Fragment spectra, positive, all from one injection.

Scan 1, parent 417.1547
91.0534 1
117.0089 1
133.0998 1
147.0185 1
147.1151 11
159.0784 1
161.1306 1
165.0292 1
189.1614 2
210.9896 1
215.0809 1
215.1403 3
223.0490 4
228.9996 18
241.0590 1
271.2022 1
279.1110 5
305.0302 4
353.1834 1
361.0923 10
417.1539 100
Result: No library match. No formula scored well. Precursor loses C4H8 to 361.0923. Fragments with one fitting formula: 91.0534 C7H7+. RT = 2703 s

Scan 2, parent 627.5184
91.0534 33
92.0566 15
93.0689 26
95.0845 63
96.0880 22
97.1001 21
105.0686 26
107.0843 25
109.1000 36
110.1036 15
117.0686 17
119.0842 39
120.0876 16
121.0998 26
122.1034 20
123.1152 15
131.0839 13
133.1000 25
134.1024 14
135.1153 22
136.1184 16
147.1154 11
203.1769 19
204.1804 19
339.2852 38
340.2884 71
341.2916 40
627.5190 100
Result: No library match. No formula scored well. Fragments with one fitting formula: 91.0534 C7H7+. RT = 2749 s

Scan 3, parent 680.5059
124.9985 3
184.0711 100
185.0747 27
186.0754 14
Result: Likely inorganic or metal-containing ion. A better scan would help confirm this. RT = 2785 s

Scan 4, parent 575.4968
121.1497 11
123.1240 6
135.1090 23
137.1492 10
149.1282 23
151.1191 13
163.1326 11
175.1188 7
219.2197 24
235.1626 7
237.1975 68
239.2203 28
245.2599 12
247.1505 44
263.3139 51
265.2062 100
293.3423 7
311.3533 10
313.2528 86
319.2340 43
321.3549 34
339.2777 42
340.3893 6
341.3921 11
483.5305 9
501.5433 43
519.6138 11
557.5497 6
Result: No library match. No formula scored well. Fragments with one fitting formula: 163.1326 C8H19O3+, 149.1282 C6H17N2O2+. RT = 2823 s

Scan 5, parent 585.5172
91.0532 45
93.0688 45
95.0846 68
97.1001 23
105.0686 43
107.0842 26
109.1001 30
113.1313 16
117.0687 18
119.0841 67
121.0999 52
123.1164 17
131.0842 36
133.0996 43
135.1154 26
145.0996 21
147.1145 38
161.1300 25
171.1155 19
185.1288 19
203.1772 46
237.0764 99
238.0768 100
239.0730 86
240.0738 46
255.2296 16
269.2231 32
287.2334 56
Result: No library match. No formula scored well. Fragments with one fitting formula: 123.1164 C9H15+, 95.0846 C7H11+. RT = 2886 s

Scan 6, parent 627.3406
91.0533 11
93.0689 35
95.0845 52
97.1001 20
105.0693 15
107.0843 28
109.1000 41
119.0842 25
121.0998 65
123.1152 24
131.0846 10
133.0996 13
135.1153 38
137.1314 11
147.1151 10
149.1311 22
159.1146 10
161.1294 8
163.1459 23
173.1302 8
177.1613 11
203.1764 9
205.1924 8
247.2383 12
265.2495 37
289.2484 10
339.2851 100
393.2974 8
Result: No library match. No formula scored well. Fragments with one fitting formula: 105.0693 C8H9+. RT = 2929 s

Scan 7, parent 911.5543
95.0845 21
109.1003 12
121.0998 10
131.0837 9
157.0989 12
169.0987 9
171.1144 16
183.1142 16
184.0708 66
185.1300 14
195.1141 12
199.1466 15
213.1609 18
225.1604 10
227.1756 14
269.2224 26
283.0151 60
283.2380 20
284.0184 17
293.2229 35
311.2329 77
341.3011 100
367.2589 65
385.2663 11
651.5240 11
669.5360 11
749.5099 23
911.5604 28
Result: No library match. No formula scored well. Fragments with one fitting formula: 109.1003 C8H13+. RT = 2983 s

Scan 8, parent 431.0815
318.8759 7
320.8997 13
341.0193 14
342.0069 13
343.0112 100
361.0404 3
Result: Likely inorganic or metal-containing ion. A better scan would help confirm this. RT = 3046 s

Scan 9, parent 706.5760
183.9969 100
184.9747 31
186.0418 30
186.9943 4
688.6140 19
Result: The ion is C39H81NO7P+. A better scan would help confirm this. Much of the strong signal is not assigned to this ion. RT = 3056 s

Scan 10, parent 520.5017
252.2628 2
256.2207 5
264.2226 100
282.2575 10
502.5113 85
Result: Tentative composition C34H64NO2+. The selected precursor is its M+2 isotope peak. RT = 3062 s

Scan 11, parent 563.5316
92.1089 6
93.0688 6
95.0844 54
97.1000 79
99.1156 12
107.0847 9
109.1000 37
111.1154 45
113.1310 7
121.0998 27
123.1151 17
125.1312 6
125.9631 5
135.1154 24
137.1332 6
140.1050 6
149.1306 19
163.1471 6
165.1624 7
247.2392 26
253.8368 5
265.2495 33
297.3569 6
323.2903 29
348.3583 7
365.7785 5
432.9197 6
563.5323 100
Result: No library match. No formula scored well. Fragments with one fitting formula: 137.1332 C10H17+, 107.0847 C8H11+. RT = 3084 s

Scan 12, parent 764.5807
183.9769 22
579.6529 7
623.5339 100 C35H76O6P+
666.4512 21
Result: Tentative composition C41H83NO9P+. A better scan would help confirm this. RT = 3096 s

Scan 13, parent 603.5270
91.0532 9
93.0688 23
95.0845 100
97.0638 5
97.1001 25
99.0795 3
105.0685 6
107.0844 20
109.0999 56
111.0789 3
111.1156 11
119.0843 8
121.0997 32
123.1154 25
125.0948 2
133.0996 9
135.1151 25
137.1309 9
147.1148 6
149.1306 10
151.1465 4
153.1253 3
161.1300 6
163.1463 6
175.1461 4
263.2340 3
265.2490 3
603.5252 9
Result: Tentative composition C39H69O4+. The selected precursor is its M+2 isotope peak. RT = 3145 s

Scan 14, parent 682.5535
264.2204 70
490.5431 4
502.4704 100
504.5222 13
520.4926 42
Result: Likely inorganic or metal-containing ion. A better scan would help confirm this. RT = 3151 s

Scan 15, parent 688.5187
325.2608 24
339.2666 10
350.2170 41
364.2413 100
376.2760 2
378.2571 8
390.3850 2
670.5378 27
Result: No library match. Candidate ion formulas, none certain: C41H70NO7+ 0.12. RT = 3402 s

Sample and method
Source: Homo sapiens
Acquired on: LTQ Orbitrap Velos
Preparation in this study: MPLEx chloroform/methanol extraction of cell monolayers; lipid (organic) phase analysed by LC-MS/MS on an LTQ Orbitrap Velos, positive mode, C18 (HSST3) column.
Treatment: pandemic H1N1 influenza virus (Cal04)
Material: cultured lung cells, lipid extract
Method: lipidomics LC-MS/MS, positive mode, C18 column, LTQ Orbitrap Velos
Strain: Calu-3
Time: 24 h
Extract: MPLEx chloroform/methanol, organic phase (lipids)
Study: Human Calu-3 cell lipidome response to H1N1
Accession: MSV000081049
